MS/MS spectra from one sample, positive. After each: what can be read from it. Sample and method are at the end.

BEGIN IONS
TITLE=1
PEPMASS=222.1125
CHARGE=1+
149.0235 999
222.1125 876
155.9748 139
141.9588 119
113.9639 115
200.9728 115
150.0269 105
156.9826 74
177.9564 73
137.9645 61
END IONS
The ion is C12H16NO3+. A better scan would help confirm this. Elutes at 3.1 min.
Peak formulas, by exact mass: m/z 222.1125 precursor; m/z 149.0235 C8H5O3+ loss of C4H11N

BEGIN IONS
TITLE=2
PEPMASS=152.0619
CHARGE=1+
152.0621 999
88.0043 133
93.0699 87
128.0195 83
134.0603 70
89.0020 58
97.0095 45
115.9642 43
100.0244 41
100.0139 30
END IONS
No formula scored well. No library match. Elutes at 3.4 min.

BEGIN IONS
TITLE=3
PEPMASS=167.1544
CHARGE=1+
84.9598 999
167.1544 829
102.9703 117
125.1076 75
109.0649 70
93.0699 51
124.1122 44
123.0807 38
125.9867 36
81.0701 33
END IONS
Tentative composition C10H19N2+. The call may need more than this one scan. Some main peaks are unassigned, so the spectrum may be mixed. Elutes at 3.2 min.

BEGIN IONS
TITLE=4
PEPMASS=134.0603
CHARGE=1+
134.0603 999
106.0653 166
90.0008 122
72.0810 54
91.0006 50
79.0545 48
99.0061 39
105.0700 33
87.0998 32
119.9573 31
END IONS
Likely formula C8H7NO ([M+H]+, ion C8H8NO+). Elutes at 3.3 min.

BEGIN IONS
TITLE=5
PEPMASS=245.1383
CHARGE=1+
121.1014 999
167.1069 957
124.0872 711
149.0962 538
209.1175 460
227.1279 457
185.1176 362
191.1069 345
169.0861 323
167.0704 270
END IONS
Likely formula C12H20O5 ([M+H]+, ion C12H21O5+). Elutes at 3.1 min.
Ranked candidates for C12H20O5 [M+H]+: 11% 6-[5-(carboxymethyl)oxolan-2-yl]hexanoic acid, O=C(O)CCCCCC1CCC(CC(=O)O)O1; 89% not listed
Peak formulas, by exact mass: m/z 227.1279 C12H19O4+ loss of H2O; m/z 209.1175 C12H17O3+ loss of 2 H2O; m/z 191.1069 C12H15O2+ loss of 3 H2O; m/z 185.1176 C10H17O3+ loss of C2H4O2; m/z 169.0861 C9H13O3+ loss of C3H8O2; m/z 167.1069 C10H15O2+ loss of C2H6O3; m/z 167.0704 C9H11O3+ loss of C3H10O2; m/z 149.0962 C10H13O+ loss of C2H8O4; m/z 121.1014 C9H13+ loss of C3H8O5

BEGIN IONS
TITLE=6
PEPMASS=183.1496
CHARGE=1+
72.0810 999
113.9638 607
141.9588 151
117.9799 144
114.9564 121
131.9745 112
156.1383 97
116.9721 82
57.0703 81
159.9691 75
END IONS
Likely formula C10H18N2O ([M+H]+, ion C10H19N2O+). Some main peaks are unassigned, so the spectrum may be mixed. Elutes at 3.1 min.

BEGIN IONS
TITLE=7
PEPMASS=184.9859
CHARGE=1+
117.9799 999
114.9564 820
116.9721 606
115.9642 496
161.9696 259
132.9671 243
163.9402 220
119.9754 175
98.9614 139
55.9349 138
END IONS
Reads as inorganic or metal-containing ion. Elutes at 3.5 min.

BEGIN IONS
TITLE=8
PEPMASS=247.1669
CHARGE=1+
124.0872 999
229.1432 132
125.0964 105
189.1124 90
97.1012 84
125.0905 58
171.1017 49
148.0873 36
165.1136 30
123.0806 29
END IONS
Tentative composition C12H19N6+. The call may need more than this one scan. Elutes at 3.4 min.
Peak formulas, by exact mass: m/z 124.0872 C6H10N3+ loss of C6H9N3; m/z 97.1012 C7H13+ loss of C5H6N6

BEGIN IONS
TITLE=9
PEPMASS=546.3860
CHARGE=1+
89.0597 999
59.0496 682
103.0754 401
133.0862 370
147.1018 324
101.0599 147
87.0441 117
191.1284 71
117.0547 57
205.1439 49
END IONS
Tentative composition C25H56NO11+. Likely class: Organooxygen compounds. Elutes at 3.3 min.
Ranked candidates for C25H52O11 [M+NH4]+: 24% CCCCOCCOCCOCCOCCOCCOCCOCCOCCOCCOCCOC; 76% not listed
Peak formulas, by exact mass: m/z 205.1439 C10H21O4+; m/z 191.1284 C9H19O4+; m/z 147.1018 C7H15O3+; m/z 133.0862 C6H13O3+; m/z 117.0547 C5H9O3+; m/z 103.0754 C5H11O2+; m/z 101.0599 C5H9O2+; m/z 89.0597 C4H9O2+; m/z 87.0441 C4H7O2+; m/z 59.0496 C3H7O+

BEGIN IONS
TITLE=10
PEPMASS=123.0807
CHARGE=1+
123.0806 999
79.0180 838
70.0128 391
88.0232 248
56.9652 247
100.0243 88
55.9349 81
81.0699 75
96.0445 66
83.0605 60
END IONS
Likely formula C8H10O ([M+H]+, ion C8H11O+). Elutes at 3.3 min.

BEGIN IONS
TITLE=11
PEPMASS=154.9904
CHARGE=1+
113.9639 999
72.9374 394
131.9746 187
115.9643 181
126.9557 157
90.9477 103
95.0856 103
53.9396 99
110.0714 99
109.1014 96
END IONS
Reads as inorganic or metal-containing ion. Elutes at 3.3 min.

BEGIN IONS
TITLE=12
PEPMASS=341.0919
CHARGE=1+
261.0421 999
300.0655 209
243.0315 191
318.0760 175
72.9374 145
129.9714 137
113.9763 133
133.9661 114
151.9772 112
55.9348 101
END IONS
Likely iron adduct ion: FeC14H23NO5+. Elutes at 3.3 min.

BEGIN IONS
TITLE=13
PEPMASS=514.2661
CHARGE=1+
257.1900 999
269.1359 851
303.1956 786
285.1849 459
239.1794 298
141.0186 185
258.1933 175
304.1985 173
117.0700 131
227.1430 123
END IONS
Likely formula C25H36O10 ([M+NH4]+, ion C25H40NO10+). A better scan would help confirm this. Elutes at 3.3 min.
Ranked candidates for C25H36O10 [M+NH4]+: 17% Atractyligenin 2-glucuronide, C=C1C2CCC3C4(C)CC(OC5OC(C(=O)O)C(O)C(O)C5O)CC(C(=O)O)C4CCC3(C2)C1O; 83% not listed
Peak formulas, by exact mass: m/z 303.1956 C19H27O3+; m/z 285.1849 C19H25O2+; m/z 257.1900 C18H25O+; m/z 239.1794 C18H23+; m/z 227.1430 C16H19O+; m/z 141.0186 C6H5O4+; m/z 117.0700 C9H9+

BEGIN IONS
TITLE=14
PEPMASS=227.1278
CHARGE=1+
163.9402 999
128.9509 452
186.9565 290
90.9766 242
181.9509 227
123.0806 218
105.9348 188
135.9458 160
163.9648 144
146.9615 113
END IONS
The ion is C12H19O4+. A better scan would help confirm this. Some main peaks are unassigned, so the spectrum may be mixed. Elutes at 3.2 min.

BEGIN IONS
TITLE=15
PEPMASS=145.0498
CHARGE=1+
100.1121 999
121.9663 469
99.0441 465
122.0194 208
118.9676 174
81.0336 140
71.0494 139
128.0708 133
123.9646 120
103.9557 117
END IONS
The ion is C6H9O4+. Some main peaks are unassigned, so the spectrum may be mixed. Elutes at 3.2 min.

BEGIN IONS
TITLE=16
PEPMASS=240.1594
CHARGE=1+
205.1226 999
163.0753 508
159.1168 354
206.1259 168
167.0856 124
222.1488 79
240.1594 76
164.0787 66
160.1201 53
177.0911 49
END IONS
Likely 2-Hydroxyibuprofen, CC(C(=O)O)c1ccc(CC(C)(C)O)cc1 (C13H18O3, [M+NH4]+). Likely class: Phenylpropanoic acids. Elutes at 3.3 min.
Ranked candidates for C13H18O3 [M+NH4]+: 82% 2-Hydroxyibuprofen, CC(C(=O)O)c1ccc(CC(C)(C)O)cc1; 18% not listed
Peak formulas, by exact mass: m/z 240.1594 precursor; m/z 222.1488 C13H20NO2+ loss of H2O; m/z 205.1226 C13H17O2+ loss of H2O + NH3; m/z 177.0911 C11H13O2+ loss of C2H9NO; m/z 163.0753 C10H11O2+ (piece *Cc1ccc(C(C)C(=O)O)cc1); m/z 159.1168 C12H15+ loss of CH7NO3

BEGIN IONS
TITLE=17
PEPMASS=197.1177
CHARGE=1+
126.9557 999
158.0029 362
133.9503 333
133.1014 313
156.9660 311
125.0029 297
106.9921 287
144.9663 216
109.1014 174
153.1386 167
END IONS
Tentative composition C11H17O3+. A better scan would help confirm this. Some main peaks are unassigned, so the spectrum may be mixed. Elutes at 3.3 min.

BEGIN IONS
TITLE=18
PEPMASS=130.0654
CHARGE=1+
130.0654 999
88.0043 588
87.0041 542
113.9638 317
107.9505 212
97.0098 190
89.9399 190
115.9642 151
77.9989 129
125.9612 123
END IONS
The ion is C9H8N+. May be an in-source fragment. Some main peaks are unassigned, so the spectrum may be mixed. Elutes at 3.0 min.

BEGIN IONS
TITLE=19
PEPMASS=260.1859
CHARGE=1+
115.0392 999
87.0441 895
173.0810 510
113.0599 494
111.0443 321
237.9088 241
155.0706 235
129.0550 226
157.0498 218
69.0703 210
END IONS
Likely formula C13H22O4 ([M+NH4]+, ion C13H26NO4+). Elutes at 3.0 min.
Peak formulas, by exact mass: m/z 173.0810 C8H13O4+ loss of C5H13N; m/z 129.0550 C6H9O3+ loss of C7H17NO; m/z 115.0392 C5H7O3+ loss of C8H19NO; m/z 113.0599 C6H9O2+ loss of C7H17NO2; m/z 111.0443 C6H7O2+ loss of C7H19NO2; m/z 87.0441 C4H7O2+ loss of C9H19NO2; m/z 69.0703 C5H9+ loss of C8H17NO4

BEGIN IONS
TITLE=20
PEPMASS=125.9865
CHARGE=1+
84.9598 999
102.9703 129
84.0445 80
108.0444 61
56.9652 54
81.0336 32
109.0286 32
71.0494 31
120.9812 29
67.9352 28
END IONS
Likely calcium adduct ion: CaC3H4NO2+. Elutes at 3.3 min.

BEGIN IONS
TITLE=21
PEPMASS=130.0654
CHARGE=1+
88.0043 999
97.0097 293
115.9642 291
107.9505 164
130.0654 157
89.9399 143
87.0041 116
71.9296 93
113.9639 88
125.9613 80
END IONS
The ion is C9H8N+. May be an in-source fragment. Some main peaks are unassigned, so the spectrum may be mixed. Elutes at 3.4 min.

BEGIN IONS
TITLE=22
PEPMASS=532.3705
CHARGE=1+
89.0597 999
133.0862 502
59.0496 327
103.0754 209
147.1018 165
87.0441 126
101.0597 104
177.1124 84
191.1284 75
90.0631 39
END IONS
Likely formula C24H50O11 ([M+NH4]+, ion C24H54NO11+). Likely class: Organooxygen compounds. Elutes at 3.2 min.
Ranked candidates for C24H50O11 [M+NH4]+: 17% COCCOCCOCCOCCOCCOCCOCCOCCOCCOCCOC(C)C; 83% not listed
Peak formulas, by exact mass: m/z 191.1284 C9H19O4+; m/z 177.1124 C8H17O4+; m/z 147.1018 C7H15O3+; m/z 133.0862 C6H13O3+; m/z 103.0754 C5H11O2+; m/z 101.0597 C5H9O2+; m/z 89.0597 C4H9O2+; m/z 87.0441 C4H7O2+; m/z 59.0496 C3H7O+

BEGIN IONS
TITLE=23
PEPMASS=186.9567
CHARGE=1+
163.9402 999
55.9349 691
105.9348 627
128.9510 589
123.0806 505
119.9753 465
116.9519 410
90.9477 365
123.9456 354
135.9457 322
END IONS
Reads as inorganic or metal-containing ion. Elutes at 3.0 min.

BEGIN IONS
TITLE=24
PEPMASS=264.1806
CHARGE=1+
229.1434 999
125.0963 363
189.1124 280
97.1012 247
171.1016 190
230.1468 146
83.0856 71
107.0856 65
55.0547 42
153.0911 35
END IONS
[M+NH4]+ of C12H22O5; a weak lead is 9-(3-hydroxypropoxy)-9-oxononanoic acid, O=C(O)CCCCCCCC(=O)OCCCO or something close to it. Elutes at 3.3 min.
Ranked candidates for C12H22O5 [M+NH4]+: 31% 9-(3-hydroxypropoxy)-9-oxononanoic acid, O=C(O)CCCCCCCC(=O)OCCCO; 19% 9-(2-hydroxypropoxy)-9-oxononanoic acid, CC(O)COC(=O)CCCCCCCC(=O)O; 50% not listed
Peak formulas, by exact mass: m/z 229.1434 C12H21O4+ loss of H2O + NH3; m/z 189.1124 C9H17O4+ loss of C3H9NO; m/z 171.1016 C9H15O3+ loss of C3H11NO2; m/z 125.0963 C8H13O+ loss of C4H13NO4; m/z 107.0856 C8H11+ loss of C4H15NO5; m/z 97.1012 C7H13+ loss of C5H13NO5; m/z 83.0856 C6H11+ loss of C6H15NO5; m/z 55.0547 C4H7+

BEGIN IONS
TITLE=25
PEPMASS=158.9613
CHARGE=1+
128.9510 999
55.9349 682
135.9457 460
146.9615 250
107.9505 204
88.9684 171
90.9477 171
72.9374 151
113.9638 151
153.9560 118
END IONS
Reads as inorganic or metal-containing ion. Elutes at 3.2 min.

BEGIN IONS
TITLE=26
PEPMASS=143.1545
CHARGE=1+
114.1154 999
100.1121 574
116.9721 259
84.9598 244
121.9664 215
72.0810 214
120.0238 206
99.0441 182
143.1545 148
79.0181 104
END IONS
Likely formula C8H18N2 ([M+H]+, ion C8H19N2+). Elutes at 3.3 min.
Peak formulas, by exact mass: m/z 143.1545 precursor; m/z 100.1121 C6H14N+ loss of C2H5N; m/z 72.0810 C4H10N+ loss of C4H9N

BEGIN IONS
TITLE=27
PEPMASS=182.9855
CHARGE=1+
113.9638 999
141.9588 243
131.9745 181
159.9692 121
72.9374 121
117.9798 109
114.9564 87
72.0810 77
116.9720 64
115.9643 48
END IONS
Reads as inorganic or metal-containing ion. Elutes at 3.2 min.

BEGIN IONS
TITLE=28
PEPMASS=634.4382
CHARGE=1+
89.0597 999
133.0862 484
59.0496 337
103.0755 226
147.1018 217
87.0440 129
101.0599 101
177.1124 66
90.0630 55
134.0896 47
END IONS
Likely formula C29H60O13 ([M+NH4]+, ion C29H64NO13+). Likely class: Organooxygen compounds. Elutes at 3.4 min.
Ranked candidates for C29H60O13 [M+NH4]+: 13% CCCCOCCOCCOCCOCCOCCOCCOCCOCCOCCOCCOCCOCCOC; 87% not listed
Peak formulas, by exact mass: m/z 177.1124 C8H17O4+; m/z 147.1018 C7H15O3+; m/z 133.0862 C6H13O3+; m/z 103.0755 C5H11O2+; m/z 101.0599 C5H9O2+; m/z 89.0597 C4H9O2+; m/z 87.0440 C4H7O2+; m/z 59.0496 C3H7O+

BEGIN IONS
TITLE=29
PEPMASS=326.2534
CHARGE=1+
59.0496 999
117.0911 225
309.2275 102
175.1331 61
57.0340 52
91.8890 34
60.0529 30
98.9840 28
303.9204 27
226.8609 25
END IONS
Likely PPG (5), CC(O)COC(C)COC(C)COC(C)COC(C)CO (C15H32O6, [M+NH4]+). Likely class: Organooxygen compounds. Elutes at 3.1 min.
Ranked candidates for C15H32O6 [M+NH4]+: 70% PPG (5), CC(O)COC(C)COC(C)COC(C)COC(C)CO; 9% OCCCOCCCOCCCOCCCOCCCO; 3% CC(O)COCC(C)OC(C)COCC(C)OC(C)CO; 18% not listed
Peak formulas, by exact mass: m/z 309.2275 C15H33O6+ loss of NH3; m/z 175.1331 C9H19O3+ loss of C6H17NO3; m/z 117.0911 C6H13O2+; m/z 59.0496 C3H7O+; m/z 57.0340 C3H5O+

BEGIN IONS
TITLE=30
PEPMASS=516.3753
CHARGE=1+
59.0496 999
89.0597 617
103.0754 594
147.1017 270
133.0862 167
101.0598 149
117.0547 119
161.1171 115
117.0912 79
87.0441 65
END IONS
Tentative composition C24H54NO10+. A better scan would help confirm this. Elutes at 3.5 min.
Peak formulas, by exact mass: m/z 161.1171 C8H17O3+; m/z 147.1017 C7H15O3+; m/z 133.0862 C6H13O3+; m/z 117.0912 C6H13O2+; m/z 117.0547 C5H9O3+; m/z 103.0754 C5H11O2+; m/z 101.0598 C5H9O2+; m/z 89.0597 C4H9O2+; m/z 87.0441 C4H7O2+; m/z 59.0496 C3H7O+

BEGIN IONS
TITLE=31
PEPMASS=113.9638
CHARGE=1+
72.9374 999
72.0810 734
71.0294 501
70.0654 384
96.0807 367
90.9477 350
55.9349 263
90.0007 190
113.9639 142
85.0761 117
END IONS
Likely iron adduct ion: FeC2H4NO+. A better scan would help confirm this. Elutes at 3.2 min.

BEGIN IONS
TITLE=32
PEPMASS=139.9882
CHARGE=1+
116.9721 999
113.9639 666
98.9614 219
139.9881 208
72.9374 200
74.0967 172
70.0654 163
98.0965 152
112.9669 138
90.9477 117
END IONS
Reads as inorganic or metal-containing ion. Elutes at 3.3 min.

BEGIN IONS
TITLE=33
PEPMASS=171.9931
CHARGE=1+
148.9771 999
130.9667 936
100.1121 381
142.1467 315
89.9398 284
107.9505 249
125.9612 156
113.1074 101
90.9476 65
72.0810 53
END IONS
Reads as inorganic or metal-containing ion. Elutes at 3.2 min.

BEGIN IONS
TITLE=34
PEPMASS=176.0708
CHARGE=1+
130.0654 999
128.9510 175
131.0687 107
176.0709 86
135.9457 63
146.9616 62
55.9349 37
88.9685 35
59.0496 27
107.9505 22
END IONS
Likely Indole-3-acetic acid, O=C(O)Cc1c[nH]c2ccccc12 (C10H9NO2, [M+H]+). Likely class: Indoles and derivatives. Elutes at 3.0 min.
Ranked candidates for C10H9NO2 [M+H]+: 79% Indole-3-acetic acid, O=C(O)Cc1c[nH]c2ccccc12; 21% not listed
Peak formulas, by exact mass: m/z 176.0709 precursor; m/z 130.0654 C9H8N+ indolylmethyl (quinolinium)

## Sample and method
Source: Homo sapiens
Mass spectrometer: Q Exactive
Study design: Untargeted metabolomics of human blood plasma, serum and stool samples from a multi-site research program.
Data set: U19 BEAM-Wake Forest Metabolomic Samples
Tags: Serum, Plasma, Fecal
MassIVE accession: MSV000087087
